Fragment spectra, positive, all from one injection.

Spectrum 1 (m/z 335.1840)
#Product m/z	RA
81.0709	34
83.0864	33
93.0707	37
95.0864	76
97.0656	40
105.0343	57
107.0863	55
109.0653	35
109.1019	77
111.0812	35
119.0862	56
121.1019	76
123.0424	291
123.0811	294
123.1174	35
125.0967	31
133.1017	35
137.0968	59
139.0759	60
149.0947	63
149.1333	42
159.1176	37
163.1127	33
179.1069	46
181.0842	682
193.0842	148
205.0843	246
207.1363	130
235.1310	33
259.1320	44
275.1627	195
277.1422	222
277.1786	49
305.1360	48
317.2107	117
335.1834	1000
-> Likely formula C17H28O5 ([M+Na]+, ion C17H28NaO5+). Estimated probability 0.77. RT 364 s.
Peak formulas, by exact mass: m/z 81.0709 C6H9+ | m/z 83.0864 C6H11+ | m/z 93.0707 C7H9+ | m/z 95.0864 C7H11+ | m/z 97.0656 C6H9O+ | m/z 105.0343 C7H5O+ | m/z 107.0863 C8H11+ | m/z 109.0653 C7H9O+ | m/z 109.1019 C8H13+ | m/z 111.0812 C7H11O+ | m/z 119.0862 C9H11+ | m/z 121.1019 C9H13+ | m/z 123.0424 C5H8NaO2+ | m/z 123.0811 C8H11O+ | m/z 123.1174 C9H15+ | m/z 125.0967 C8H13O+ | m/z 133.1017 C10H13+ | m/z 137.0968 C9H13O+ | m/z 139.0759 C8H11O2+ | m/z 149.0947 C8H14NaO+ | m/z 149.1333 C11H17+ | m/z 159.1176 C12H15+ | m/z 163.1127 C11H15O+ | m/z 179.1069 C11H15O2+ | m/z 181.0842 C8H14NaO3+ | m/z 193.0842 C9H14NaO3+ | m/z 205.0843 C10H14NaO3+ | m/z 207.1363 C11H20NaO2+ | m/z 235.1310 C12H20NaO3+ | m/z 259.1320 C14H20NaO3+ loss of C3H8O2 | m/z 275.1627 C15H24NaO3+ loss of C2H4O2 | m/z 277.1422 C14H22NaO4+ loss of C3H6O | m/z 277.1786 C15H26NaO3+ loss of C2H2O2 | m/z 335.1834 precursor

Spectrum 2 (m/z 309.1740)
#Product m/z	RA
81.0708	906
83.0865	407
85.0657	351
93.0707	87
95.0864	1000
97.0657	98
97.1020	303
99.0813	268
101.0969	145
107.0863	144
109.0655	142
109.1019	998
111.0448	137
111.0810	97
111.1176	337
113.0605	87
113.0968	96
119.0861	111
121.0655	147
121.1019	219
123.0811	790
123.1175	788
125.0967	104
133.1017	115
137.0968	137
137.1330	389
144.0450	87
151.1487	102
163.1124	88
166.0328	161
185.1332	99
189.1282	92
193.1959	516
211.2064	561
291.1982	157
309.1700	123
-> Formula candidates: C14H29O5S+ (score 0.84, explains 88%); C17H26ClN2O+ (score 0.16, explains 88%). Top candidate: [M+H]+ of C14H28O5S. Assuming C14H29O5S+: fragments: 211.2064 C14H27O+, 189.1282 C13H17O+, 163.1124 C11H15O+, 151.1487 C11H19+, 137.1330 C10H17+, 137.0968 C9H13O+, 133.1017 C10H13+, 125.0967 C8H13O+, 123.1175 C9H15+, 123.0811 C8H11O+, 121.1019 C9H13+, 121.0655 C8H9O+, 119.0861 C9H11+, 113.0968 C7H13O+, 113.0605 C6H9O2+, 111.1176 C8H15+, 111.0810 C7H11O+, 111.0448 C6H7O2+, 109.1019 C8H13+, 109.0655 C7H9O+, 107.0863 C8H11+, 101.0969 C6H13O+, 99.0813 C6H11O+, 97.1020 C7H13+, 97.0657 C6H9O+, 95.0864 C7H11+, 93.0707 C7H9+, 85.0657 C5H9O+, 83.0865 C6H11+, 81.0708 C6H9+. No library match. RT 360 s.

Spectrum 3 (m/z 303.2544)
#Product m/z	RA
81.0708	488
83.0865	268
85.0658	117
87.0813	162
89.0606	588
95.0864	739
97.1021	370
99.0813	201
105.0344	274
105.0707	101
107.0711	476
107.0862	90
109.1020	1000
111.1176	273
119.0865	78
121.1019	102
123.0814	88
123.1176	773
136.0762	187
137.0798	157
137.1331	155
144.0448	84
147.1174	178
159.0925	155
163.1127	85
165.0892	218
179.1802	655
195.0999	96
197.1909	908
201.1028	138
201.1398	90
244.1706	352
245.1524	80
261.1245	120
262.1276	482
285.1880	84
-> Tentative composition C17H35O4+. Estimated probability 0.90. RT 369 s.
Peak formulas, by exact mass: m/z 81.0708 C6H9+ | m/z 83.0865 C6H11+ | m/z 85.0658 C5H9O+ | m/z 87.0813 C5H11O+ | m/z 95.0864 C7H11+ | m/z 97.1021 C7H13+ | m/z 99.0813 C6H11O+ | m/z 105.0707 C8H9+ | m/z 107.0711 C4H11O3+ | m/z 107.0862 C8H11+ | m/z 109.1020 C8H13+ | m/z 111.1176 C8H15+ | m/z 119.0865 C9H11+ | m/z 121.1019 C9H13+ | m/z 123.0814 C8H11O+ | m/z 123.1176 C9H15+ | m/z 137.1331 C10H17+ | m/z 147.1174 C11H15+ | m/z 163.1127 C11H15O+ | m/z 197.1909 C13H25O+

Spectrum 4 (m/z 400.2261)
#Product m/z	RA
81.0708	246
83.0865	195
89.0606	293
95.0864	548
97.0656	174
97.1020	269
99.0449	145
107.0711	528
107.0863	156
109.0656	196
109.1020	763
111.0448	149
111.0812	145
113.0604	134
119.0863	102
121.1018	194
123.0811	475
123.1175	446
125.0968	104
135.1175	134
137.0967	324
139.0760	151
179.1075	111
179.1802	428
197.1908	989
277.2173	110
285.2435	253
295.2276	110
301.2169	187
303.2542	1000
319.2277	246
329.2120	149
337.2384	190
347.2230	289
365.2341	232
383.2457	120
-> By mass alone: 137.0967 C9H13O+, 135.1175 C10H15+, 125.0968 C8H13O+, 123.1175 C9H15+, 123.0811 C8H11O+, 121.1018 C9H13+, 119.0863 C9H11+, 113.0604 C6H9O2+, 111.0812 C7H11O+, 111.0448 C6H7O2+, 109.1020 C8H13+, 109.0656 C7H9O+, 107.0863 C8H11+, 107.0711 C4H11O3+, 99.0449 C5H7O2+, 97.1020 C7H13+, 97.0656 C6H9O+, 95.0864 C7H11+, 89.0606 C4H9O2+, 83.0865 C6H11+, 81.0708 C6H9+. Often a marker: 89.0606 (polyethylene glycol unit); isomers are possible. Formula candidates: C20H35NO5P+ (score 0.21, explains 96%). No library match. RT 367 s.

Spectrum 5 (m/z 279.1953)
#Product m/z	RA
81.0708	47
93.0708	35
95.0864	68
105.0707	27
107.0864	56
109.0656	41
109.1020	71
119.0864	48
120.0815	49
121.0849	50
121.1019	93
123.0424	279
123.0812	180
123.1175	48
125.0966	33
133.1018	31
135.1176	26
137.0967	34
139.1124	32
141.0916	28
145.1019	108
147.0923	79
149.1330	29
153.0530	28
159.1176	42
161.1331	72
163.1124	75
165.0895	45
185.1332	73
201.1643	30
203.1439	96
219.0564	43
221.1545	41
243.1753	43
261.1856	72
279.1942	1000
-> Mass differences fit H2O to 261.1856, 2 H2O to 243.1753. By mass alone: 163.1124 C11H15O+, 161.1331 C12H17+, 159.1176 C12H15+, 149.1330 C11H17+, 145.1019 C11H13+, 141.0916 C8H13O2+, 139.1124 C9H15O+, 137.0967 C9H13O+, 135.1176 C10H15+, 133.1018 C10H13+, 125.0966 C8H13O+, 123.1175 C9H15+, 123.0812 C8H11O+, 121.1019 C9H13+, 119.0864 C9H11+, 109.1020 C8H13+, 109.0656 C7H9O+, 107.0864 C8H11+, 105.0707 C8H9+, 95.0864 C7H11+, 93.0708 C7H9+, 81.0708 C6H9+. No confident formula. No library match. RT 363 s.

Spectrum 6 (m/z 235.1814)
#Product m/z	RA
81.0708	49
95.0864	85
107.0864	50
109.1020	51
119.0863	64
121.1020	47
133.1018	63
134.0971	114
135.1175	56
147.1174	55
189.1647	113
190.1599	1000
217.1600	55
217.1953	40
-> Likely formula C14H22N2O ([M+H]+, ion C14H23N2O+). Estimated probability 0.76. RT 366 s.
Peak formulas, by exact mass: m/z 81.0708 C6H9+ | m/z 95.0864 C7H11+ | m/z 107.0864 C8H11+ | m/z 109.1020 C8H13+ | m/z 119.0863 C9H11+ | m/z 121.1020 C9H13+ | m/z 133.1018 C10H13+ | m/z 134.0971 C9H12N+ | m/z 135.1175 C10H15+ | m/z 147.1174 C11H15+ loss of C3H8N2O | m/z 190.1599 C13H20N+ loss of CH3NO

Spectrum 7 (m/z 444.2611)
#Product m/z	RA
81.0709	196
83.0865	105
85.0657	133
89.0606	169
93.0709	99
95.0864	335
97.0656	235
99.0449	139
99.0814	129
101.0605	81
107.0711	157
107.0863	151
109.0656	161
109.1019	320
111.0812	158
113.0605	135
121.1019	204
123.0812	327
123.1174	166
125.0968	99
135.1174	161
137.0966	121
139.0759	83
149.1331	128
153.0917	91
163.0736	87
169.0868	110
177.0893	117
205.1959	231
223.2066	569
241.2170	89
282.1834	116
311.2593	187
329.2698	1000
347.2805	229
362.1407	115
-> Formula candidates: C22H38NO8+ (score 0.84, explains 95%). Top candidate: [M+NH4]+ of C22H34O8. Assuming C22H38NO8+: fragment formulas: 329.2698 C19H37O4+, 311.2593 C19H35O3+, 241.2170 C15H29O2+, 223.2066 C15H27O+, 205.1959 C15H25+, 169.0868 C9H13O3+, 153.0917 C9H13O2+, 149.1331 C11H17+, 139.0759 C8H11O2+, 137.0966 C9H13O+, 135.1174 C10H15+, 125.0968 C8H13O+, 123.1174 C9H15+, 123.0812 C8H11O+, 121.1019 C9H13+, 113.0605 C6H9O2+, 111.0812 C7H11O+, 109.1019 C8H13+, 109.0656 C7H9O+, 107.0863 C8H11+, 107.0711 C4H11O3+, 101.0605 C5H9O2+, 99.0814 C6H11O+, 99.0449 C5H7O2+, 97.0656 C6H9O+, 95.0864 C7H11+, 93.0709 C7H9+, 89.0606 C4H9O2+, 85.0657 C5H9O+, 83.0865 C6H11+, 81.0709 C6H9+. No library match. RT 364 s.

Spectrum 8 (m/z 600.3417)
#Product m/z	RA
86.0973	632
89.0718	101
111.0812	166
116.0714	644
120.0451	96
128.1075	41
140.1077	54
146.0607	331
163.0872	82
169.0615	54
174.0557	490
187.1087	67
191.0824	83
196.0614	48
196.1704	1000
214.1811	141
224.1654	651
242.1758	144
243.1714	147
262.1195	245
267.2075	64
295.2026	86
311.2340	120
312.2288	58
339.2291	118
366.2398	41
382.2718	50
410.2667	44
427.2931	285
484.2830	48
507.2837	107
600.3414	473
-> Tentative composition C31H46N5O7+. Estimated probability 0.54. RT 362 s.
Peak formulas, by exact mass: m/z 86.0973 C5H12N+ | m/z 89.0718 C3H9N2O+ | m/z 111.0812 C7H11O+ | m/z 116.0714 C5H10NO2+ | m/z 120.0451 C7H6NO+ | m/z 128.1075 C7H14NO+ | m/z 140.1077 C8H14NO+ | m/z 146.0607 C9H8NO+ | m/z 163.0872 C9H11N2O+ | m/z 169.0615 C7H9N2O3+ | m/z 174.0557 C10H8NO2+ | m/z 187.1087 C8H15N2O3+ | m/z 191.0824 C10H11N2O2+ | m/z 196.0614 C9H10NO4+ | m/z 196.1704 C12H22NO+ | m/z 214.1811 C12H24NO2+ | m/z 224.1654 C13H22NO2+ | m/z 242.1758 C13H24NO3+ | m/z 243.1714 C12H23N2O3+ | m/z 262.1195 C13H16N3O3+ | m/z 267.2075 C15H27N2O2+ | m/z 295.2026 C16H27N2O3+ | m/z 311.2340 C17H31N2O3+ | m/z 312.2288 C16H30N3O3+ | m/z 339.2291 C18H31N2O4+ | m/z 366.2398 C19H32N3O4+ | m/z 382.2718 C20H36N3O4+ | m/z 410.2667 C21H36N3O5+ | m/z 427.2931 C21H39N4O5+ | m/z 484.2830 C27H38N3O5+ | m/z 507.2837 C25H39N4O7+ loss of C6H7N | m/z 600.3414 precursor

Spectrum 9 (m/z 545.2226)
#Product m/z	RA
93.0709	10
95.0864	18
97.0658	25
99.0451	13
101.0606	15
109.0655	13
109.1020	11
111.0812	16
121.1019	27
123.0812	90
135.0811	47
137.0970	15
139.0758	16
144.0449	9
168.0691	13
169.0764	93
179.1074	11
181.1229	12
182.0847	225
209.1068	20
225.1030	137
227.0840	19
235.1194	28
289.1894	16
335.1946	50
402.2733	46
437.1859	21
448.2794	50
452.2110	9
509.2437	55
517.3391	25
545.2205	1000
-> By mass alone: 137.0970 C9H13O+, 135.0811 C9H11O+, 123.0812 C8H11O+, 121.1019 C9H13+, 111.0812 C7H11O+, 109.1020 C8H13+, 109.0655 C7H9O+, 101.0606 C5H9O2+, 99.0451 C5H7O2+, 97.0658 C6H9O+, 95.0864 C7H11+. No confident formula. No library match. RT 368 s.

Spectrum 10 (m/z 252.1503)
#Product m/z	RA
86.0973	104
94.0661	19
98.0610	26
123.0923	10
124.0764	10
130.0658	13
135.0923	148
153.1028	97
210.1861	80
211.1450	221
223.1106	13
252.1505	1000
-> Composition C16H18N3+; not identified further. RT 364 s.

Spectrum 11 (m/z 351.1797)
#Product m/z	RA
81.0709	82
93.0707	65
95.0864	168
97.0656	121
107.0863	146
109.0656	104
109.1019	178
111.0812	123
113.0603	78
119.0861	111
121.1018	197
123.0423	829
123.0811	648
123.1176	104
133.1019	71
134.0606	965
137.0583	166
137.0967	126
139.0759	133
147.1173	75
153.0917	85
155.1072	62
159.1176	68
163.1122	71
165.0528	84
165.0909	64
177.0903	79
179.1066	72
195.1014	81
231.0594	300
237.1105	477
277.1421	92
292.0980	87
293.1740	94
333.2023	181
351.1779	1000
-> Tentative composition C17H28NaO6+. This ion alone may not settle the call. Estimated probability 0.87. RT 359 s.
Peak formulas, by exact mass: m/z 81.0709 C6H9+ | m/z 93.0707 C7H9+ | m/z 95.0864 C7H11+ | m/z 97.0656 C6H9O+ | m/z 107.0863 C8H11+ | m/z 109.0656 C7H9O+ | m/z 109.1019 C8H13+ | m/z 111.0812 C7H11O+ | m/z 113.0603 C6H9O2+ | m/z 119.0861 C9H11+ | m/z 121.1018 C9H13+ | m/z 123.0423 C5H8NaO2+ | m/z 123.0811 C8H11O+ | m/z 123.1176 C9H15+ | m/z 133.1019 C10H13+ | m/z 137.0583 C6H10NaO2+ | m/z 137.0967 C9H13O+ | m/z 139.0759 C8H11O2+ | m/z 147.1173 C11H15+ | m/z 153.0917 C9H13O2+ | m/z 155.1072 C9H15O2+ | m/z 159.1176 C12H15+ | m/z 163.1122 C11H15O+ | m/z 165.0528 C7H10NaO3+ | m/z 165.0909 C10H13O2+ | m/z 177.0903 C9H14NaO2+ | m/z 179.1066 C11H15O2+ | m/z 237.1105 C11H18NaO4+ | m/z 277.1421 C14H22NaO4+ loss of C3H6O2 | m/z 293.1740 C15H26NaO4+ loss of C2H2O2 | m/z 351.1779 precursor

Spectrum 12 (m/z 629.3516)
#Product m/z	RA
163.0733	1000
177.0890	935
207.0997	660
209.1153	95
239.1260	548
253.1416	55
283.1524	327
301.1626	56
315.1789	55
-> Formula candidates: C30H54NaO12+ (score 0.09, explains 96%). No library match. RT 367 s.

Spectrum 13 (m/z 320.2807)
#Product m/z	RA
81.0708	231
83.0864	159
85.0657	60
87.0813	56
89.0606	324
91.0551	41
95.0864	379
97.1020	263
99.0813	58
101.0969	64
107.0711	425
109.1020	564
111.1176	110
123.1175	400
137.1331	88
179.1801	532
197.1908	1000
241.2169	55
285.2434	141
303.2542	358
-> Tentative composition C17H38NO4+. Estimated probability 0.57. RT 369 s.
Peak formulas, by exact mass: m/z 81.0708 C6H9+ | m/z 83.0864 C6H11+ | m/z 85.0657 C5H9O+ | m/z 87.0813 C5H11O+ | m/z 91.0551 C7H7+ | m/z 95.0864 C7H11+ | m/z 97.1020 C7H13+ | m/z 99.0813 C6H11O+ | m/z 101.0969 C6H13O+ | m/z 107.0711 C4H11O3+ | m/z 109.1020 C8H13+ | m/z 111.1176 C8H15+ | m/z 123.1175 C9H15+ | m/z 137.1331 C10H17+ | m/z 241.2169 C15H29O2+ loss of C2H9NO2 | m/z 285.2434 C17H33O3+ loss of H2O + NH3 | m/z 303.2542 C17H35O4+ loss of NH3

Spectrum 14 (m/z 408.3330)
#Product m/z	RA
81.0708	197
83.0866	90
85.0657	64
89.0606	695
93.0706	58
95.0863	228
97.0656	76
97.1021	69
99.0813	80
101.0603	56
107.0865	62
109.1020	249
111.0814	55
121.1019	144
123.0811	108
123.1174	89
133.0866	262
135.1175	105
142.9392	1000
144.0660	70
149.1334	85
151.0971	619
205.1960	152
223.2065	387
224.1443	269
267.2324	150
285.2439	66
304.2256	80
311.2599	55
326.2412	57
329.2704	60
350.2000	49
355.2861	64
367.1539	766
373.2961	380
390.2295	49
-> Tentative composition C21H46NO6+. The call may need more than this one scan. Estimated probability 0.54. RT 369 s.
Peak formulas, by exact mass: m/z 81.0708 C6H9+ | m/z 83.0866 C6H11+ | m/z 85.0657 C5H9O+ | m/z 93.0706 C7H9+ | m/z 95.0863 C7H11+ | m/z 97.0656 C6H9O+ | m/z 97.1021 C7H13+ | m/z 99.0813 C6H11O+ | m/z 101.0603 C5H9O2+ | m/z 107.0865 C8H11+ | m/z 109.1020 C8H13+ | m/z 111.0814 C7H11O+ | m/z 121.1019 C9H13+ | m/z 123.0811 C8H11O+ | m/z 123.1174 C9H15+ | m/z 135.1175 C10H15+ | m/z 149.1334 C11H17+ | m/z 151.0971 C6H15O4+ | m/z 205.1960 C15H25+ | m/z 223.2065 C15H27O+ | m/z 311.2599 C19H35O3+ loss of C2H11NO3 | m/z 329.2704 C19H37O4+ loss of C2H9NO2 | m/z 355.2861 C21H39O4+ loss of 2 H2O + NH3 | m/z 373.2961 C21H41O5+ loss of H2O + NH3

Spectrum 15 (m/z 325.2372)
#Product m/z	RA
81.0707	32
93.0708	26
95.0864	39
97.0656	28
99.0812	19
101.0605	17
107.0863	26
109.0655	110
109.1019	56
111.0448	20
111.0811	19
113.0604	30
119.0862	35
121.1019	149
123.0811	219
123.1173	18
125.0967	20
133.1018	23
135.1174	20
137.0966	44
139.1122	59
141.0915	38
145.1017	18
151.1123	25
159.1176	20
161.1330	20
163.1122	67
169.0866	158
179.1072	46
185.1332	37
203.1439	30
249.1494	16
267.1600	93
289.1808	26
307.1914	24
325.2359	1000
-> By mass alone: 163.1122 C11H15O+, 161.1330 C12H17+, 151.1123 C10H15O+, 141.0915 C8H13O2+, 139.1122 C9H15O+, 137.0966 C9H13O+, 135.1174 C10H15+, 133.1018 C10H13+, 125.0967 C8H13O+, 123.1173 C9H15+, 123.0811 C8H11O+, 121.1019 C9H13+, 119.0862 C9H11+, 113.0604 C6H9O2+, 111.0811 C7H11O+, 111.0448 C6H7O2+, 109.1019 C8H13+, 109.0655 C7H9O+, 107.0863 C8H11+, 101.0605 C5H9O2+, 99.0812 C6H11O+, 97.0656 C6H9O+, 95.0864 C7H11+, 93.0708 C7H9+, 81.0707 C6H9+. No confident formula. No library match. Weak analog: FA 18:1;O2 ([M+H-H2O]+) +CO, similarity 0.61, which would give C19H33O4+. RT 368 s.

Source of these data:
Listed for the study as a whole: Epicoccum, Bacillus
Acquired on: Q Exactive
Preparation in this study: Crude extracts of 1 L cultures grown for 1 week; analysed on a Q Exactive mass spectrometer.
Study design: Crude extracts of fungal and bacterial strains isolated from citrus trees under high citrus greening (HLB) pressure were profiled by LC-MS. All strains inhibited Liberibacter crescens in vitro. The design has no replicated comparison groups.
Time: 1 week
Material: crude extract of culture
Title: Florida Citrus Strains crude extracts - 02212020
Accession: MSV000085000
